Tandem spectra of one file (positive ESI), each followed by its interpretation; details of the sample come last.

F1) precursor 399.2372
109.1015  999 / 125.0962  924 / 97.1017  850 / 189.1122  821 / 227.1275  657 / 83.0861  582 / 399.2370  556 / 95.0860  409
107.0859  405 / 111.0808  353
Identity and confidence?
Likely formula C21H34O7 ([M+H]+, ion C21H35O7+). (p = 0.71). Retention 274 s.
Peaks: 83.0861 C6H11+ | 95.0860 C7H11+ | 97.1017 C7H13+ | 107.0859 C8H11+ | 109.1015 C8H13+ | 111.0808 C7H11O+ | 125.0962 C8H13O+ | 189.1122 C9H17O4+ | 227.1275 C12H19O4+ | 399.2370 C21H35O7+ (precursor)

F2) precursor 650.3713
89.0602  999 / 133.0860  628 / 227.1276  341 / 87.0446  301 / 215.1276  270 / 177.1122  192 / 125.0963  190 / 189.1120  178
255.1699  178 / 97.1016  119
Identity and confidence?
Tentative composition C31H56NO13+. This scan alone may not settle the call. (p = 0.58). Retention 276 s.
Peaks: 87.0446 C4H7O2+ | 89.0602 C4H9O2+ | 97.1016 C7H13+ | 125.0963 C8H13O+ | 177.1122 C8H17O4+ | 189.1120 C9H17O4+ | 215.1276 C11H19O4+ | 227.1276 C12H19O4+

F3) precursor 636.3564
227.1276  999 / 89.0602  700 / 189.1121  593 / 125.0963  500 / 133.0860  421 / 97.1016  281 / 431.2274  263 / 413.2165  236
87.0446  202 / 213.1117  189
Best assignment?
Tentative composition C30H54NO13+. Retention 271 s.
Peaks: 87.0446 C4H7O2+ | 89.0602 C4H9O2+ | 97.1016 C7H13+ | 125.0963 C8H13O+ | 189.1121 C9H17O4+ | 213.1117 C11H17O4+ | 227.1276 C12H19O4+ | 413.2165 C21H33O8+ | 431.2274 C21H35O9+

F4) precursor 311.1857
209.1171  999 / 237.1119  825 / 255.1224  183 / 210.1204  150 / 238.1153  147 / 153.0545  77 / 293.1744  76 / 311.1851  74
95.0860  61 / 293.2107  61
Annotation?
Likely formula C17H26O5 ([M+H]+, ion C17H27O5+). (p = 0.89). Retention 277 s.
Peaks: 95.0860 C7H11+ | 153.0545 C8H9O3+ | 209.1171 C12H17O3+ | 237.1119 C13H17O4+ (C4H10O lost) | 255.1224 C13H19O5+ (C4H8 lost) | 293.1744 C17H25O4+ (H2O lost) | 311.1851 C17H27O5+ (precursor)

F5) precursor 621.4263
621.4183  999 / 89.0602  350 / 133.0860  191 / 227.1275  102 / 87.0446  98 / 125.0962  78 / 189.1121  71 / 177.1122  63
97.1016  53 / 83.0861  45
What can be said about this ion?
Fragments with one fitting formula: 125.0962 C8H13O+, 97.1016 C7H13+, 89.0602 C4H9O2+, 87.0446 C4H7O2+, 83.0861 C6H11+. Retention 272 s.

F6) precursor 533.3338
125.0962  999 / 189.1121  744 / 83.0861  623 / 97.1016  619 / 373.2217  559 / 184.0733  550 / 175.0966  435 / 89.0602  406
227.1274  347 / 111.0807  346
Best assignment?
Fragments with one fitting formula: 125.0962 C8H13O+, 111.0807 C7H11O+, 97.1016 C7H13+, 89.0602 C4H9O2+, 83.0861 C6H11+. Candidate ion formulas, none certain: C26H50N2O7P+ (100% of fragment height). Retention 272 s.

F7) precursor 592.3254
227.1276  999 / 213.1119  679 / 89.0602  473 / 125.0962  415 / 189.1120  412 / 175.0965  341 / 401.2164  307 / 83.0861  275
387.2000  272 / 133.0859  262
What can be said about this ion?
Fragments with one fitting formula: 89.0602 C4H9O2+, 83.0861 C6H11+. Retention 274 s.

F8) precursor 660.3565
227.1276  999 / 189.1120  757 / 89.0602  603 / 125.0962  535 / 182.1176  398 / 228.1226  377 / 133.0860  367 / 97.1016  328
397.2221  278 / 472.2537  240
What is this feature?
Likely formula C32H53NO13 ([M+H]+, ion C32H54NO13+). (p = 0.80). Retention 273 s.
Peaks: 89.0602 C4H9O2+ | 97.1016 C7H13+ | 125.0962 C8H13O+ | 182.1176 C10H16NO2+ | 189.1120 C9H17O4+ | 227.1276 C12H19O4+ | 228.1226 C11H18NO4+ | 397.2221 C21H33O7+ | 472.2537 C23H38NO9+

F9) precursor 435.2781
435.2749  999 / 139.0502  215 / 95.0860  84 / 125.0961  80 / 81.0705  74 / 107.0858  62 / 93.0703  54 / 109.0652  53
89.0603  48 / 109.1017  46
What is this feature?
Fragments with one fitting formula: 139.0502 C6H7N2O2+, 109.1017 C8H13+, 109.0652 C7H9O+, 107.0858 C8H11+, 95.0860 C7H11+, 93.0703 C7H9+, 89.0603 C4H9O2+, 81.0705 C6H9+. Retention 274 s.

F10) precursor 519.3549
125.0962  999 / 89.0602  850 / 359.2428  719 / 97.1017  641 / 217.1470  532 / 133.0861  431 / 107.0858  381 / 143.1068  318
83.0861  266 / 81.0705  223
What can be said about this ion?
Tentative composition C27H51O9+. Retention 274 s.
Peaks: 81.0705 C6H9+ | 83.0861 C6H11+ | 89.0602 C4H9O2+ | 97.1017 C7H13+ | 107.0858 C8H11+ | 125.0962 C8H13O+ | 143.1068 C8H15O2+ | 359.2428 C19H35O6+

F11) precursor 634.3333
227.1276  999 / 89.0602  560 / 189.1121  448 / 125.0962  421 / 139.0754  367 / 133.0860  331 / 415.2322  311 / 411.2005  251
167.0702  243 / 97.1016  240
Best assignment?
Fragments with one fitting formula: 125.0962 C8H13O+, 97.1016 C7H13+, 89.0602 C4H9O2+. Retention 270 s.

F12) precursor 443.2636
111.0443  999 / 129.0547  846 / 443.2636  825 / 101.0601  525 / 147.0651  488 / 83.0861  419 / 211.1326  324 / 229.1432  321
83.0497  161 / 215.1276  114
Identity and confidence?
Likely formula C23H38O8 ([M+H]+, ion C23H39O8+). (p = 0.86). Retention 278 s.
Possible structures for C23H38O8 [M+H]+ (probability): 0.15 CC1(C)COC(=O)CCCCC(=O)OCCCCCCOC(=O)CCCCC(=O)OC1 | 0.11 CC1(C)CCOC(=O)CCCCC(=O)OCC(C)(C)COC(=O)CCCCC(=O)OC1 (in silico) | 0.74 not listed
Peaks: 83.0497 C5H7O+ | 83.0861 C6H11+ | 101.0601 C5H9O2+ | 111.0443 C6H7O2+ | 129.0547 C6H9O3+ | 147.0651 C6H11O4+ | 211.1326 C12H19O3+ | 215.1276 C11H19O4+ | 229.1432 C12H21O4+ | 443.2636 C23H39O8+ (precursor)

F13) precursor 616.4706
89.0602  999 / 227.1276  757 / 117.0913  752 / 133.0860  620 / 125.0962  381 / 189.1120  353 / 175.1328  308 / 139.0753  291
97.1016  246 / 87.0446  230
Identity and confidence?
Fragments with one fitting formula: 125.0962 C8H13O+, 117.0913 C6H13O2+, 97.1016 C7H13+, 89.0602 C4H9O2+, 87.0446 C4H7O2+. Retention 270 s.

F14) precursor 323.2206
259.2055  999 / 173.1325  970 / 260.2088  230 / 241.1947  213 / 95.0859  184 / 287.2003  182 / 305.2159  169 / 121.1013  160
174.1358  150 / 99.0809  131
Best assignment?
Likely formula C19H30O4 ([M+H]+, ion C19H31O4+). (p = 0.80). Retention 271 s.
Peaks: 95.0859 C7H11+ | 99.0809 C6H11O+ | 121.1013 C9H13+ | 173.1325 C13H17+ | 241.1947 C18H25+ (CH6O4 lost) | 259.2055 C18H27O+ (CH2O2 + H2O lost) | 287.2003 C19H27O2+ (2 H2O lost)

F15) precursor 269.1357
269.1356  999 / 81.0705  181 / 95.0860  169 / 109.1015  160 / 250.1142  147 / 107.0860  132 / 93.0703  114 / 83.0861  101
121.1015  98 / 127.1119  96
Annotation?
Tentative composition C12H22NaO5+. (p = 0.56). Retention 277 s.
Peaks: 81.0705 C6H9+ | 83.0861 C6H11+ | 93.0703 C7H9+ | 95.0860 C7H11+ | 107.0860 C8H11+ | 109.1015 C8H13+ | 121.1015 C9H13+ | 127.1119 C8H15O+ | 269.1356 C12H22NaO5+ (precursor)

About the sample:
Source given for the study: environmental samples
MS platform: Q Exactive
Preparation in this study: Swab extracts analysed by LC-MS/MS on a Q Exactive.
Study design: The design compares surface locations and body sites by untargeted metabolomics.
Area: driver
Material: car surface swab
Title: MS Human habitat Group 3
Keywords: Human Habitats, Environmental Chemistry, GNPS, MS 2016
